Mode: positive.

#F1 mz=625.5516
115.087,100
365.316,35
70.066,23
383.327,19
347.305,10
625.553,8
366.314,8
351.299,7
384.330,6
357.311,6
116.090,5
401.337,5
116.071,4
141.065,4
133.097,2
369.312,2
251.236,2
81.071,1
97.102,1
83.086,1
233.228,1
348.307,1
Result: C37H73N2O5+; most likely C37H72N2O5 as [M+H]+. No structure assigned. Likely class: Carboxylic acids and derivatives. Estimated probability 0.98. Retention time: 16.9 min.
Peaks:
m/z 70.066 C4H8N+
m/z 115.087 C5H11N2O+
m/z 116.071 C5H10NO2+
m/z 365.316 C22H41N2O2+
m/z 383.327 C22H43N2O3+
m/z 401.337 C22H45N2O4+
m/z 625.553 C37H73N2O5+ (precursor)
Candidates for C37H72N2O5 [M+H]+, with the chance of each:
Ornithine-containing lipid, CC(C)CCCCCCCCCCCC(=O)OC(CCCCCCCCCCCC(C)C)CC(=O)NC(CCCN)C(=O)O: 19%
CCCCCCCCCCCCCCC(CC(=O)NC(CCCN)C(=O)O)OC(=O)CCCCCCCCCCCC(C)C (in silico): 5%
none of these: 76%

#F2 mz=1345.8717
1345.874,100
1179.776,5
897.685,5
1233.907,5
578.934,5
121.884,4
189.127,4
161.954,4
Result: Ion formula probably C73H126NaO20+. Another ion of the same compound would help confirm this. Retention time: 17.0 min.

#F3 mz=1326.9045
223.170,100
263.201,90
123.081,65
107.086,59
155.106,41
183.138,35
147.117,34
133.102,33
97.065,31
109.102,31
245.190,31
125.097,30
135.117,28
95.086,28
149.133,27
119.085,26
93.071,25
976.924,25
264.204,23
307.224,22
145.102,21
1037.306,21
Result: By mass alone: 149.133 C11H17+, 147.117 C11H15+, 145.102 C11H13+, 135.117 C10H15+, 133.102 C10H13+, 125.097 C8H13O+, 123.081 C8H11O+, 119.085 C9H11+, 109.102 C8H13+, 107.086 C8H11+, 97.065 C6H9O+, 95.086 C7H11+, 93.071 C7H9+. Retention time: 17.8 min.

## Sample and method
Source: Theonella swinhoei
MS platform: Q Exactive
Preparation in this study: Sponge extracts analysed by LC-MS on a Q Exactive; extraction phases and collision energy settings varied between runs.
Title: Theonella swinhoei (white chemotype)
